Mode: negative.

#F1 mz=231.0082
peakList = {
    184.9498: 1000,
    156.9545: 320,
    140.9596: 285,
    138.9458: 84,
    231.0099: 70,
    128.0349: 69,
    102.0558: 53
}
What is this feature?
Reads as inorganic or metal-containing ion. The spectrum may be mixed. Eluted at 182 s. Energy setting: 40.

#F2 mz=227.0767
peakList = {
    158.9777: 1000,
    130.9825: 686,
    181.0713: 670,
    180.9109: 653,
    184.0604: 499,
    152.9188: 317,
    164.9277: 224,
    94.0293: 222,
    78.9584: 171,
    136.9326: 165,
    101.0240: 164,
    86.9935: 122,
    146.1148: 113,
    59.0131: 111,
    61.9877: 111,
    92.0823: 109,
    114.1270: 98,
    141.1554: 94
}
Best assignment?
Tentative composition C7H15O8-. Another ion of the same compound would help confirm this. Much of the strong signal is not assigned to this ion. The spectrum may be mixed. Eluted at 183 s. Energy setting: 40.

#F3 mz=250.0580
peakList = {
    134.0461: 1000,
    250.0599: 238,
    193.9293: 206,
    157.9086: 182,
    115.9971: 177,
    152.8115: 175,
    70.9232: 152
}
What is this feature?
Tentative composition C9H8N5O4-. This scan alone may not settle the call. The spectrum may be mixed. Eluted at 184 s. Energy setting: 40.
Peak assignments: m/z 134.0461 C5H4N5- loss of C4H4O4

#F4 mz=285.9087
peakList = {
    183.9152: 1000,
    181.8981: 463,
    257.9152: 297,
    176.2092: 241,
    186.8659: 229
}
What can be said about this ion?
Reads as inorganic or metal-containing ion. Eluted at 182 s. Energy setting: 40.

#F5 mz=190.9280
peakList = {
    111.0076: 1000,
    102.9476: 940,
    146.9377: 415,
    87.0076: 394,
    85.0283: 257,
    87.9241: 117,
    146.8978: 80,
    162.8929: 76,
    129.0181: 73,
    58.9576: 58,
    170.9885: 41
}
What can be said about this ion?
Reads as inorganic or metal-containing ion. The spectrum may be mixed. Eluted at 184 s. Energy setting: 40.

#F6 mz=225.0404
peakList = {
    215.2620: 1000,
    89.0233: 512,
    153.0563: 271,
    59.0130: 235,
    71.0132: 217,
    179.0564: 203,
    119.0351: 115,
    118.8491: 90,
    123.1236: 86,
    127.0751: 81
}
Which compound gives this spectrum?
Tentative composition C10H9O6-. This scan alone may not settle the call. The spectrum may be mixed. Eluted at 183 s. Energy setting: 40.

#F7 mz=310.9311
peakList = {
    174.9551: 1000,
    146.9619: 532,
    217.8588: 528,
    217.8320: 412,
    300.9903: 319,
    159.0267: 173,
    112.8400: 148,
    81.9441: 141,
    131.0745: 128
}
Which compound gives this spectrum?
Reads as inorganic or metal-containing ion. Eluted at 183 s. Energy setting: 40.

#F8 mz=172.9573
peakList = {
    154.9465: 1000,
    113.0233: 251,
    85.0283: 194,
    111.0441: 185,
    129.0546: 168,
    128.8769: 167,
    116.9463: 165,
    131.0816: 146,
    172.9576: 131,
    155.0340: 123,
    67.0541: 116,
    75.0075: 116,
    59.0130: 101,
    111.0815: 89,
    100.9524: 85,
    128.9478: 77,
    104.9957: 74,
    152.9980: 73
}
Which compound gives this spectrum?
Losses from the precursor: H2O to 154.9465. The spectrum may be mixed. Eluted at 183 s. Energy setting: 40.

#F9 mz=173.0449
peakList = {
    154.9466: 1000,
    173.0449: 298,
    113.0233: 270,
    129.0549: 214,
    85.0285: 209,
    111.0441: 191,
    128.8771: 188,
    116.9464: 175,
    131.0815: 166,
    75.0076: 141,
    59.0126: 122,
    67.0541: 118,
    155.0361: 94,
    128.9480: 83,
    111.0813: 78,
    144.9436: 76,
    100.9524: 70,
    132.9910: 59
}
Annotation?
Tentative composition C7H9O5-. The spectrum may be mixed. Eluted at 185 s. Energy setting: 40.

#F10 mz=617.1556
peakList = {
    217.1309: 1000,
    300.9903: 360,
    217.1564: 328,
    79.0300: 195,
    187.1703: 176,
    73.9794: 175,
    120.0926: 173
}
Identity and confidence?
Tentative composition C26H35O13P2-. This scan alone may not settle the call. Much of the strong signal is not assigned to this ion. Eluted at 183 s. Energy setting: 40.

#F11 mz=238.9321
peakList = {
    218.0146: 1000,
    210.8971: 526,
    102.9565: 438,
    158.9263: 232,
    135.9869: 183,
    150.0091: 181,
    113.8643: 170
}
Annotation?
Reads as inorganic or metal-containing ion. The spectrum may be mixed. Eluted at 182 s. Energy setting: 40.

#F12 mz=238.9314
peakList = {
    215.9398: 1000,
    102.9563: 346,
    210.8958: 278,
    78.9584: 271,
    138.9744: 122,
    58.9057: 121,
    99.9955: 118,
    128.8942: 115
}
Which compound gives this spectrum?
Reads as inorganic or metal-containing ion. The spectrum may be mixed. Eluted at 185 s. Energy setting: 40.

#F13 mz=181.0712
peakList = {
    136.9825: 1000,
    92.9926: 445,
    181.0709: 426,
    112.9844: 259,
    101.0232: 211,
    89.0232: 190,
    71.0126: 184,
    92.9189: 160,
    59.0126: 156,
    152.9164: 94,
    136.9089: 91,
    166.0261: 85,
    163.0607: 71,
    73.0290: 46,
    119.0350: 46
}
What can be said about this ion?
Tentative composition C6H13O6-. Much of the strong signal is not assigned to this ion. The spectrum may be mixed. Eluted at 184 s. Energy setting: 40.

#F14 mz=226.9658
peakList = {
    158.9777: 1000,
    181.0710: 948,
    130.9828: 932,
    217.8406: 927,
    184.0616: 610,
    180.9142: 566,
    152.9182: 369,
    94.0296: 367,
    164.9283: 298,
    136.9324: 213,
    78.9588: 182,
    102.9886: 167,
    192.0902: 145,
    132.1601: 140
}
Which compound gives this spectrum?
Reads as inorganic or metal-containing ion. This scan alone may not settle the call. The spectrum may be mixed. Eluted at 183 s. Energy setting: 40.

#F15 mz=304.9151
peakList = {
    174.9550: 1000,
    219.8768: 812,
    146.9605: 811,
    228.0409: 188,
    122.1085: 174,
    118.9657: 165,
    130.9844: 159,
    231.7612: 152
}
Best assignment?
Reads as inorganic or metal-containing ion. The spectrum may be mixed. Eluted at 185 s. Energy setting: 40.

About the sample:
Organism: Triticum aestivum
Acquired on: Thermo Q Exactive HF-X Orbitrap
Method: negative polarity, C18
Strain: Zhoumai 22
Extract: 80% methanol
Material: grain
Sample metadata: sample source: wheat grains; chromatography: Reversed phase; Thermo Hypersil GOLD C18 (100 x 2.1mm, 1.9um)
Study: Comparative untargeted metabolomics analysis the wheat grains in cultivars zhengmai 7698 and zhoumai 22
